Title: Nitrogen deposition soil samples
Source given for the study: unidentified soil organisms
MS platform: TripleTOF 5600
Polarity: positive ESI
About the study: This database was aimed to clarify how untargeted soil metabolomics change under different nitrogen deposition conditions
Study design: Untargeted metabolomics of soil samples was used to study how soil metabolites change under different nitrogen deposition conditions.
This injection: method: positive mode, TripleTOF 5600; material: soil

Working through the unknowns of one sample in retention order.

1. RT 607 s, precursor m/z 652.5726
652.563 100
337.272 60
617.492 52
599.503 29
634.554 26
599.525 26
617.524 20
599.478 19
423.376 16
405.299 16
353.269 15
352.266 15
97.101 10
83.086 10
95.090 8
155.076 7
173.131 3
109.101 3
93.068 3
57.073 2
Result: Low-mass fragments fit 97.101 C7H13+, 83.086 C6H11+.

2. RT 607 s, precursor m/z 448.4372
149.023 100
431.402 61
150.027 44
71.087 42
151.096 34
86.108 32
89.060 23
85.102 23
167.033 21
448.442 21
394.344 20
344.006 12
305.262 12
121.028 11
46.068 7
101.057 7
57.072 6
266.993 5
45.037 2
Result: Ion C26H58NO4+, likely [M+NH4]+ of C26H54O4; structure open.

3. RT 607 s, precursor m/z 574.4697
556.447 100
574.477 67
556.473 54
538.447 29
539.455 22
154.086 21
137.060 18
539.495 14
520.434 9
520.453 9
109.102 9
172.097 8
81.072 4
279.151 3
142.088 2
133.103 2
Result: Losses from the precursor: 2 H2O to 538.447. Low-mass fragments fit 109.102 C8H13+.

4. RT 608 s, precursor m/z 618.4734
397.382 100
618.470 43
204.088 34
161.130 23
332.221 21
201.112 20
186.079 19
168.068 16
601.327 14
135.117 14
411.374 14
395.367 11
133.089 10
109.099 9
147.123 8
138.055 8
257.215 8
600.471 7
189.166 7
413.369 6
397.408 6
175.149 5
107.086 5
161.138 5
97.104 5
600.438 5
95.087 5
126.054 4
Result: Ion C37H64NO6+, likely [M+H]+ of C37H63NO6; structure open. Likely class: Steroids and steroid derivatives.
Assigned peaks: 95.087 = C7H11+ | 107.086 = C8H11+ | 126.054 = C6H8NO2+ | 135.117 = C10H15+ | 138.055 = C7H8NO2+ | 175.149 = C13H19+ | 201.112 = C10H17O4+ | 204.088 = C8H14NO5+ | 332.221 = C20H30NO3+ | 395.367 = C29H47+ | 397.382 = C29H49+ | 618.470 = C37H64NO6+ (precursor)

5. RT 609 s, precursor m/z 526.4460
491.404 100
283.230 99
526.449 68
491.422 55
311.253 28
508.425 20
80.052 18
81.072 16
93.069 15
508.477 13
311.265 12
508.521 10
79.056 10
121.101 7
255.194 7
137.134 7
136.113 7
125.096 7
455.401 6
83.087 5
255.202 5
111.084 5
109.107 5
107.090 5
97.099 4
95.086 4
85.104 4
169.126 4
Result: Ion formula C31H60NO5+; adduct and structure open. This scan alone may not settle the call.

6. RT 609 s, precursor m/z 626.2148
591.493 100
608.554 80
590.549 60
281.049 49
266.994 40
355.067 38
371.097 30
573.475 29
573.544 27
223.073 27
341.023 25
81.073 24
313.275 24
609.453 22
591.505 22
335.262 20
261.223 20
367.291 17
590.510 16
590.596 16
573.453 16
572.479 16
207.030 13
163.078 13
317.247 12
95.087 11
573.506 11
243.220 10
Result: Low-mass fragments fit 95.087 C7H11+.

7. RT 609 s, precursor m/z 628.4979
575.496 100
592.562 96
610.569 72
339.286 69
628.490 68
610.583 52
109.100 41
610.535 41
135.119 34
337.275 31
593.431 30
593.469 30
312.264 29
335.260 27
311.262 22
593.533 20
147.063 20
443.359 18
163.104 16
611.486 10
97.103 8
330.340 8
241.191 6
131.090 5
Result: Ion formula C39H66NO5+; adduct and structure open. This scan alone may not settle the call.

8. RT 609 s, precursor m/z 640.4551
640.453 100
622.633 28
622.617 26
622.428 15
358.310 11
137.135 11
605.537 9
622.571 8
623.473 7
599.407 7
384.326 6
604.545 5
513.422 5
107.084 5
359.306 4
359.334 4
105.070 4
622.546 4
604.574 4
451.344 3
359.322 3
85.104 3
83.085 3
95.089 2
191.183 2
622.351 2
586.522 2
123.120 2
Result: Best ion formula, uncertain: C37H63NNaO6+. This ion alone may not settle the call.

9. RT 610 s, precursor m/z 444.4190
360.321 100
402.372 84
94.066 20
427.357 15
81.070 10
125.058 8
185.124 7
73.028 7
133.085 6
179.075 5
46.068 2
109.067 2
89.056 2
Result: Losses from the precursor: C3H6 to 402.372. Low-mass fragments fit 94.066 C6H8N+, 81.070 C6H9+, 73.028 C3H5O2+.

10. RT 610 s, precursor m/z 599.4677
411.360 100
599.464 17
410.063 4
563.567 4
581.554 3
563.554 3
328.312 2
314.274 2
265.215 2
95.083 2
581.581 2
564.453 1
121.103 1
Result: Ion C38H63O5+, likely [M+H]+ of C38H62O5; structure open.
Assigned peaks: 411.360 = C29H47O+ | 599.464 = C38H63O5+ (precursor)
Possible structures for C38H62O5 [M+H]+ (probability): 14% CCC(CCC(C)C1CCC2C3C(=O)C=C4CC(OC(=O)CCCCCCCC(=O)O)CCC4(C)C3CCC12C)C(C)C (in silico) | 6% C=C(C)C1CCC2(C(=O)OCCCCCC(=O)OCC)CCC3(C)C(CCC4C5(C)CCC(O)C(C)(C)C5CCC43C)C12 | 80% something else

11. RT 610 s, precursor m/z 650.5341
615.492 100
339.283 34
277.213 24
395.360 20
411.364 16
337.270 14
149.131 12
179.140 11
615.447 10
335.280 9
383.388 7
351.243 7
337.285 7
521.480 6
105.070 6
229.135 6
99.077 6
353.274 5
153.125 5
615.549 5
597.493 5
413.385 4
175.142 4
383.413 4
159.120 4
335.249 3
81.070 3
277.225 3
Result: Ion formula C39H72NO6+; adduct and structure open. This scan alone may not settle the call.

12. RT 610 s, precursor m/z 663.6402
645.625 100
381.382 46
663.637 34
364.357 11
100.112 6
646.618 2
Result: Ion C42H83N2O3+, likely [M+H]+ of C42H82N2O3; structure open. Likely class: Fatty Acyls.
Assigned peaks: 100.112 = C6H14N+ | 364.357 = C24H46NO+ | 381.382 = C24H49N2O+ | 645.625 = C42H81N2O2+ (loss of H2O) | 663.637 = C42H83N2O3+ (precursor)
Possible structures (probability): 6% CCCCCCC(O)CCCCCCCCCCC(=O)NCCCCCCNC(=O)CCCCCCCCCCC(O)CCCCCC as [M+H-H2O]+ | 6% CCCCCCCCC=CCCCCCCCC(=O)NCCCCCCNC(=O)CCCCCCCCCCC(O)CCCCCC as [M+H]+ (in silico) | 88% something else

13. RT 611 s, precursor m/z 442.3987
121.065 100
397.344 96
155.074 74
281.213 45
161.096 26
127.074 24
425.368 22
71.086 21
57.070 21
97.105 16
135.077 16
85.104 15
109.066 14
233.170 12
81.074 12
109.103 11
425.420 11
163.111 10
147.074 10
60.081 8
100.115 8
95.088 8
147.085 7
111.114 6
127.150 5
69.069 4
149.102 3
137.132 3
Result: Ranked ion formulas (unconfirmed): C25H52N3O3+, score 0.10. Low-mass fragments fit 71.086 C5H11+, 60.081 C3H10N+, 57.070 C4H9+.

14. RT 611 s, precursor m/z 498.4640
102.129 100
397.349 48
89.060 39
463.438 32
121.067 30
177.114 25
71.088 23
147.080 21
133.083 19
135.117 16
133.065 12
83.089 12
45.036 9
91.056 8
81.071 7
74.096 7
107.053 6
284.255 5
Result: Low-mass fragments fit 135.117 C10H15+, 89.060 C4H9O2+, 74.096 C4H12N+.

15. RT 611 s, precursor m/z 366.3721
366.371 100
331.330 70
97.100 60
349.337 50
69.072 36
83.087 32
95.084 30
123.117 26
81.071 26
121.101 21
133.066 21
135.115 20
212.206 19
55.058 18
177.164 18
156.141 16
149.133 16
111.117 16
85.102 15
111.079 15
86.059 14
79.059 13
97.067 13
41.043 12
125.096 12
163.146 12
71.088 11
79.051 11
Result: Ion formula C24H48NO+; adduct and structure open. This scan alone may not settle the call.
